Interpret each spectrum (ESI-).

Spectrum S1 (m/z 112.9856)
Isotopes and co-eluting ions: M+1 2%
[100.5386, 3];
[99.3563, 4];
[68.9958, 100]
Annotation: [M-H]- of C2HF3O2, probably Trifluoroacetic acid, O=C(O)C(F)(F)F. Class: Carboxylic acids and derivatives. This scan alone may not settle the call. Estimated probability 0.72. Observed at 25.8 min. CE 40.
Peaks: 68.9958 CF3- (CO2 lost)
Ranked candidates for C2HF3O2 [M-H]-: Trifluoroacetic acid, O=C(O)C(F)(F)F (0.72) | something else (0.28)

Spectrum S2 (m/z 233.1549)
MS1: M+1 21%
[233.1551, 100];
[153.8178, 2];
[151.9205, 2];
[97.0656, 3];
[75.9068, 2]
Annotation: Composition C15H21O2-; not identified further. Observed at 25.8 min. CE 40.

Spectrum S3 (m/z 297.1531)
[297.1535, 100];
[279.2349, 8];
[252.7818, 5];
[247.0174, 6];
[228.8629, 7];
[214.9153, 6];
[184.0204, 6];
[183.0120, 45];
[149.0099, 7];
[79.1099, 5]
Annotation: Composition C16H25O3S-; not identified further. Class: Benzene and substituted derivatives. This scan alone may not settle the call. Estimated probability 0.95. The spectrum may be mixed. Observed at 25.8 min. CE 40.
Peaks: 183.0120 C8H7O3S- | 184.0204 C8H8O3S-• | 297.1535 C16H25O3S- (precursor)

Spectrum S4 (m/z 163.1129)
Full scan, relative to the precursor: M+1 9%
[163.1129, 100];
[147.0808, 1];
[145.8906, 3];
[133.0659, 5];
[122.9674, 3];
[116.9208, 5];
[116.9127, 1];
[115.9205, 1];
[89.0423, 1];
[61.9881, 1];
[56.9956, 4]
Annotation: Composition C11H15O-; not identified further. Observed at 25.8 min. CE 40.

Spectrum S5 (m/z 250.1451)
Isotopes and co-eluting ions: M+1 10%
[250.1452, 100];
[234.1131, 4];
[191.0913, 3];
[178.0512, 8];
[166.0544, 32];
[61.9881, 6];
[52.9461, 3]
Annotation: Ion formula probably C14H20NO3-. Observed at 25.8 min. CE 40.

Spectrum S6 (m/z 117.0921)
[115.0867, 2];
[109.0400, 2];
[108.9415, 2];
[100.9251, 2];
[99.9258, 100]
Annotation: Ion formula probably C6H13O2-. The spectrum may be mixed. Observed at 25.8 min. CE 40.

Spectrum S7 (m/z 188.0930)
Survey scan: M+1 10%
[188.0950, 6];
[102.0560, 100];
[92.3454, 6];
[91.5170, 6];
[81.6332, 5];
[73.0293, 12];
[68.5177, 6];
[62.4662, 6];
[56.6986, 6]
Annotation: Composition C8H14NO4-; not identified further. Class: Carboxylic acids and derivatives. Estimated probability 1.00. Observed at 25.8 min. CE 40.
Peaks: 73.0293 C3H5O2- | 102.0560 C4H8NO2- (C4H6O2 lost) | 188.0950 C8H14NO4- (precursor)

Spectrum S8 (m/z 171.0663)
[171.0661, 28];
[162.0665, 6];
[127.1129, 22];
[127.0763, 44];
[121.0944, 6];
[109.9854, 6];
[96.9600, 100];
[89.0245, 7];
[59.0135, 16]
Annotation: Composition C8H11O4-; not identified further. The spectrum may be mixed. Observed at 25.8 min. CE 40.

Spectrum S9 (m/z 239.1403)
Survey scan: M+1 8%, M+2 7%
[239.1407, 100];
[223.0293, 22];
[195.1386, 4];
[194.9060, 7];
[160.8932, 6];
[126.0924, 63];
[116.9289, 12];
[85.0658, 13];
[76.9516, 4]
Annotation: Ion formula probably C12H19N2O3-. Estimated probability 0.62. Observed at 25.8 min. CE 40.
Peaks: 85.0658 C5H9O- | 126.0924 C7H12NO- | 239.1407 C12H19N2O3- (precursor)

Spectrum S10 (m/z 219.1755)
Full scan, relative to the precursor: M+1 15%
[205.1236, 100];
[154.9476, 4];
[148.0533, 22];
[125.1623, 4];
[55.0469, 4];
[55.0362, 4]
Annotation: Ion formula probably C15H23O-. Much of the strong signal is not assigned to this ion. Observed at 25.9 min. CE 40.

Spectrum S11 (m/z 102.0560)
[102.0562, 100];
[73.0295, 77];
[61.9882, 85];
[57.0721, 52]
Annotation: Composition C4H8NO2-; not identified further. Observed at 25.7 min. CE 40.

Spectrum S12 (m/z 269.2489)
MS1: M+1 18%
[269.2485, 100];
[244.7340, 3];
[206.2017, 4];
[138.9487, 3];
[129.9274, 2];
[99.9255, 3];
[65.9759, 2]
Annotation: Ion formula probably C17H33O2-. Observed at 25.8 min. CE 40.

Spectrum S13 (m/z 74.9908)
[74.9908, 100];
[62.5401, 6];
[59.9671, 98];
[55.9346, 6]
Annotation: [M-H]- of C2H4OS; best candidate, uncertain: Thioacetic acid, CC(=O)S. This scan alone may not settle the call. Estimated probability 0.69. The spectrum may be mixed. Observed at 25.8 min. CE 40.
Ranked candidates for C2H4OS [M-H]-: Thioacetic acid, CC(=O)S (0.69) | something else (0.31)

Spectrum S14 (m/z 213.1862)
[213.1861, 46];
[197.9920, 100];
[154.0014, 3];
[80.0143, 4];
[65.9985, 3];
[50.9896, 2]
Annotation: Ion formula probably C13H25O2-. The spectrum may be mixed. Observed at 25.8 min. CE 40.

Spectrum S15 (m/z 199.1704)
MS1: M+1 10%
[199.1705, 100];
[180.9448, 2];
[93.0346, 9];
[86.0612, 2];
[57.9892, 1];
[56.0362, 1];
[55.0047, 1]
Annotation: Ion C12H23O2-, likely [M-H]- of C12H24O2; structure open. Observed at 25.9 min. CE 40.

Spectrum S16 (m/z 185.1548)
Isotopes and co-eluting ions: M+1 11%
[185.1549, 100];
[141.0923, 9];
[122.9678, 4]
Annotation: Ion formula probably C11H21O2-. This scan alone may not settle the call. Estimated probability 0.90. Observed at 25.8 min. CE 40.
Peaks: 141.0923 C8H13O2- (C3H8 lost) | 185.1549 C11H21O2- (precursor)

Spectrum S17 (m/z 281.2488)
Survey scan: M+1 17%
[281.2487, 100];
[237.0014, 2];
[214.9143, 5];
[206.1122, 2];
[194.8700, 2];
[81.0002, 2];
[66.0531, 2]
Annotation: Ion formula probably C18H33O2-. Observed at 25.8 min. CE 40.

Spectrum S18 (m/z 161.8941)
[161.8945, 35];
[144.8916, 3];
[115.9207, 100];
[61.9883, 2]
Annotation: Reads as inorganic or metal-containing ion. Estimated probability 0.80. The spectrum may be mixed. Observed at 25.8 min. CE 40.

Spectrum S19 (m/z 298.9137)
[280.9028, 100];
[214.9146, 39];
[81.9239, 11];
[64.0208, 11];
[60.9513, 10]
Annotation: Reads as inorganic or metal-containing ion. Estimated probability 0.65. Observed at 25.8 min. CE 40.

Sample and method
MS platform: Thermo Q Exactive HF-X Orbitrap
Method: negative ion data-dependent MS/MS
Run type: pooled QC
Sample: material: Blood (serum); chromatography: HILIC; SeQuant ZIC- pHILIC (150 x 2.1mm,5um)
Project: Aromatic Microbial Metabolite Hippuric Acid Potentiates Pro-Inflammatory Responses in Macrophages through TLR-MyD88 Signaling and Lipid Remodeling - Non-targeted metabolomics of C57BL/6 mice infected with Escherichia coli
